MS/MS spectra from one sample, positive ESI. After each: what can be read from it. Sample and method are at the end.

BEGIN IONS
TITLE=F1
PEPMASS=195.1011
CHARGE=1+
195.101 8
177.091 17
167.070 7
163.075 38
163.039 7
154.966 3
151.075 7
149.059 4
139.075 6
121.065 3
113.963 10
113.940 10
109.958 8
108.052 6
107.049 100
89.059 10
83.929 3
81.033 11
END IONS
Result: Ion C11H15O3+, likely [M+H]+ of C11H14O3; structure open. This scan alone may not settle the call. RT = 7.3 min.
Annotated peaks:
  195.101 precursor
  177.091 C11H13O2+ (loss of H2O)
  167.070 C9H11O3+ (loss of C2H4)
  163.075 C10H11O2+ (loss of CH4O)
  151.075 C9H11O2+ (loss of C2H4O)
  139.075 C8H11O2+ (loss of C3H4O)
  107.049 C7H7O+ (loss of C4H8O2)
  81.033 C5H5O+

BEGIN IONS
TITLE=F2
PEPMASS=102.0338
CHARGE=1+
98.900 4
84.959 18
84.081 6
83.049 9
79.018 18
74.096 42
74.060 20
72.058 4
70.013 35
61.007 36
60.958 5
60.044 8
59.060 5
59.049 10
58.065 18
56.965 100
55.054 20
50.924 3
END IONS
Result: No formula scored well. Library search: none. RT = 7.2 min

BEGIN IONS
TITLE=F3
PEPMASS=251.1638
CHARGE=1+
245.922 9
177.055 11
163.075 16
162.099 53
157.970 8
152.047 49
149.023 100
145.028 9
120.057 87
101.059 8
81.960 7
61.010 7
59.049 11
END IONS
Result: Ion C15H23O3+, likely [M+H]+ of C15H22O3; structure open. Likely class: Benzene and substituted derivatives. RT = 7.1 min.
Annotated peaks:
  163.075 C10H11O2+ (loss of C5H12O)
  152.047 C8H8O3+•
  120.057 C8H8O+•
  101.059 C5H9O2+
  59.049 C3H7O+

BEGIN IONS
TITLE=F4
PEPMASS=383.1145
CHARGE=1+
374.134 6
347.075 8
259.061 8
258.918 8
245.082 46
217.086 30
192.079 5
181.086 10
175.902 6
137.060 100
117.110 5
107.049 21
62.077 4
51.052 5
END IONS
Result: By mass alone: 107.049 C7H7O+. No formula scored well. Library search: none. RT = 7.2 min

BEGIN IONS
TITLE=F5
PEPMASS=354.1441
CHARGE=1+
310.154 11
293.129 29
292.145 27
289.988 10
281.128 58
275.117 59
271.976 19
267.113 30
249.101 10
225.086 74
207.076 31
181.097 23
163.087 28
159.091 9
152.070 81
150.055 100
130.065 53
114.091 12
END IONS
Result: Ion C19H20N3O4+, likely [M+H]+ of C19H19N3O4; structure open. RT = 7.2 min.
Ranked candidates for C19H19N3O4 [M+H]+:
  Cc1ncc(CO)c(C2NC(C(=O)O)Cc3c2[nH]c2ccccc32)c1O, p=0.40
  Cc1ncc(CO)c(C=NC(Cc2c[nH]c3ccccc23)C(=O)O)c1O, p=0.05
  O=C(O)C1=CC(=CC=NC(Cc2c[nH]c3ccccc23)C(=O)O)CCN1, p=0.04
  something else, p=0.51
Annotated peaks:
  310.154 C18H20N3O2+ (loss of CO2)
  293.129 C18H17N2O2+ (loss of CH3NO2)
  292.145 C18H18N3O+ (loss of CH2O3)
  281.128 C17H17N2O2+ (loss of C2H3NO2)
  275.117 C18H15N2O+ (loss of CH5NO3)
  267.113 C16H15N2O2+ (loss of C3H5NO2)
  249.101 C16H13N2O+
  225.086 C10H13N2O4+
  207.076 C10H11N2O3+
  181.097 C9H13N2O2+
  163.087 C9H11N2O+
  159.091 C10H11N2+
  152.070 C8H10NO2+
  150.055 C8H8NO2+
  130.065 C9H8N+
  114.091 C6H12NO+

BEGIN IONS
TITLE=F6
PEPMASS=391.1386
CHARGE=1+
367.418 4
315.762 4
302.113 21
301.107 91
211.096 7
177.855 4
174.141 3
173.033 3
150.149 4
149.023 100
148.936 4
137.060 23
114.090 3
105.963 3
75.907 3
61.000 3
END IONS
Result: Tentative composition C20H23O8+. RT = 7.2 min.
Annotated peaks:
  301.107 C17H17O5+ (loss of C3H6O3)
  211.096 C11H15O4+
  149.023 C8H5O3+
  137.060 C8H9O2+

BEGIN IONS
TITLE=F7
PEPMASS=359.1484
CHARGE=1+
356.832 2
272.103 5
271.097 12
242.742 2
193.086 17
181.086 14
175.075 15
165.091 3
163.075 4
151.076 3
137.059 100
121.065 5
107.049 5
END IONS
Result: Tentatively pinoresinol, COc1cc(C2OCC3C(c4ccc(O)c(OC)c4)OCC23)ccc1O or a related isomer (C20H22O6, [M+H]+). RT = 7.1 min.
Ranked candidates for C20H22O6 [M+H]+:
  pinoresinol, COc1cc(C2OCC3C(c4ccc(O)c(OC)c4)OCC23)ccc1O, p=0.32
  something else, p=0.68
Annotated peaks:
  271.097 C16H15O4+ (loss of C4H8O2)
  193.086 C11H13O3+
  181.086 C10H13O3+
  175.075 C11H11O2+
  137.059 C8H9O2+
  121.065 C8H9O+
  107.049 C7H7O+

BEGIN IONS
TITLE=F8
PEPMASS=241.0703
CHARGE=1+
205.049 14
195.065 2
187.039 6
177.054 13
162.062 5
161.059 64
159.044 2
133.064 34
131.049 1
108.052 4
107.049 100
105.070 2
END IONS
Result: Tentatively Eucomic acid, O=C(O)CC(O)(Cc1ccc(O)cc1)C(=O)O (C11H12O6, [M+H]+). Likely class: Phenylpropanoic acids. RT = 7.1 min.
Ranked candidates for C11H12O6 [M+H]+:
  Eucomic acid, O=C(O)CC(O)(Cc1ccc(O)cc1)C(=O)O, p=0.62
  2-hydroxy-2-[2-(4-hydroxyphenyl)ethyl]propanedioic acid, O=C(O)C(O)(CCc1ccc(O)cc1)C(=O)O, p=0.04
  O=C(O)C(Cc1ccc(O)c(CO)c1)C(=O)O, p=0.03
  something else, p=0.31
Annotated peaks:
  205.049 C11H9O4+ (loss of 2 H2O)
  187.039 C11H7O3+ (loss of 3 H2O)
  177.054 C10H9O3+ (loss of CH2O2 + H2O)
  161.059 C10H9O2+ (loss of CH4O4)
  133.064 C9H9O+
  107.049 C7H7O+

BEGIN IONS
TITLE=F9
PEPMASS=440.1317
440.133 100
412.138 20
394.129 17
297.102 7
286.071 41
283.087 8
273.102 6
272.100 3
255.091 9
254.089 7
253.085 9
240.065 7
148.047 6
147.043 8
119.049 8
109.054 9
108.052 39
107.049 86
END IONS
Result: By mass alone: 107.049 C7H7O+. Ranked ion formulas (unconfirmed): C15H26N3O10S+ (96% of fragment height). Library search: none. RT = 7.3 min

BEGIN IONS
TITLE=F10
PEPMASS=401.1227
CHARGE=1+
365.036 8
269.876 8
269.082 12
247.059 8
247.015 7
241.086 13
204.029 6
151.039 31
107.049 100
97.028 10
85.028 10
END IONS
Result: Tentative composition C21H21O8+. RT = 7.2 min.
Annotated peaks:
  247.059 C13H11O5+
  241.086 C15H13O3+
  151.039 C8H7O3+
  107.049 C7H7O+
  97.028 C5H5O2+
  85.028 C4H5O2+

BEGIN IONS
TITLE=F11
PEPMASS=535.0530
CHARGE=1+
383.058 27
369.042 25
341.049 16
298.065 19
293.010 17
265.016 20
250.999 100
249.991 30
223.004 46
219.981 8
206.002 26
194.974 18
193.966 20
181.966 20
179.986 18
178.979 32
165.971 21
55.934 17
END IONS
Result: Ranked ion formulas (unconfirmed): C17H20N4O12PS+ (96% of fragment height). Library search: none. RT = 7.2 min

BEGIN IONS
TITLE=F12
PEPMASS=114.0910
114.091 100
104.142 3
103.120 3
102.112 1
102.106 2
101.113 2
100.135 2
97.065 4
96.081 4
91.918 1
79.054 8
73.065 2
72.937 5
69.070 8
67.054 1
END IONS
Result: Ion C6H12NO+, likely [M+H]+ of C6H11NO; structure open. RT = 7.1 min.
Ranked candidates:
  Caprolactam, OC1=NCCCCC1 as [M+H]+, p=0.14
  Aminocaproic acid, NCCCCCC(=O)O as [M+H-H2O]+, p=0.05
  something else, p=0.81
Annotated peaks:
  114.091 precursor
  97.065 C6H9O+ (loss of NH3)
  96.081 C6H10N+ (loss of H2O)
  79.054 C6H7+ (loss of H2O + NH3)
  73.065 C4H9O+ (loss of C2H3N)
  69.070 C5H9+ (loss of CH3NO)
  67.054 C5H7+ (loss of CH5NO)

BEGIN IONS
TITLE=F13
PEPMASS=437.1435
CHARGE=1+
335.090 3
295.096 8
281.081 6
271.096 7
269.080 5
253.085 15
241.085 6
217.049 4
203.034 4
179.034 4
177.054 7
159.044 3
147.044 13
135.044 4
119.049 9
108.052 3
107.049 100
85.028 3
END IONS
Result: Ion C21H25O10+, likely [M+H]+ of C21H24O10; structure open. Likely class: Linear 1,3-diarylpropanoids. RT = 7.3 min.
Ranked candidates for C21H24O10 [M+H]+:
  Coatlin A, O=C(c1ccc(O)c(C2OC(CO)C(O)C(O)C2O)c1O)C(O)Cc1ccc(O)cc1, p=0.30
  O=C(CC(O)c1ccc(O)cc1)c1ccc(O)c(C2OC(CO)C(O)C(O)C2O)c1O, p=0.03
  something else, p=0.67
Annotated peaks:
  295.096 C18H15O4+
  271.096 C16H15O4+
  269.080 C16H13O4+
  253.085 C16H13O3+
  241.085 C15H13O3+
  203.034 C11H7O4+
  179.034 C9H7O4+
  177.054 C10H9O3+
  147.044 C9H7O2+
  135.044 C8H7O2+
  119.049 C8H7O+
  107.049 C7H7O+

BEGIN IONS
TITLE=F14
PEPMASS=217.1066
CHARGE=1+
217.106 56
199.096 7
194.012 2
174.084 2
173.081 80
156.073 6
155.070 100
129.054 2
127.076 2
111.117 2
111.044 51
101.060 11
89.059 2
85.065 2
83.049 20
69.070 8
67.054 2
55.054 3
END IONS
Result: Tentatively Lactone G (AA-DEG), O=C1CCCCC(=O)OCCOCCO1 (C10H16O5, [M+H]+). RT = 7.3 min.
Ranked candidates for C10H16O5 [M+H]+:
  Lactone G (AA-DEG), O=C1CCCCC(=O)OCCOCCO1, p=0.62
  something else, p=0.38
Annotated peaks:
  217.106 precursor
  199.096 C10H15O4+ (loss of H2O)
  173.081 C8H13O4+ (loss of C2H4O)
  155.070 C8H11O3+ (loss of C2H6O2)
  111.044 C6H7O2+
  101.060 C5H9O2+
  83.049 C5H7O+
  69.070 C5H9+

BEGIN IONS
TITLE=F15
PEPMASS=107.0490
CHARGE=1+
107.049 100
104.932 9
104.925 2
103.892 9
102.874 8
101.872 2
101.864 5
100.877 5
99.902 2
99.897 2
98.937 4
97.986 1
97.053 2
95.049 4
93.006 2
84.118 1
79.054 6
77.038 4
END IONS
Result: Tentative composition C7H7O+. May be an in-source fragment. RT = 7.1 min

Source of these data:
Listed for the study as a whole: Aspergillaceae sp., Meruliaceae sp.
Instrument: Q Exactive Plus
Run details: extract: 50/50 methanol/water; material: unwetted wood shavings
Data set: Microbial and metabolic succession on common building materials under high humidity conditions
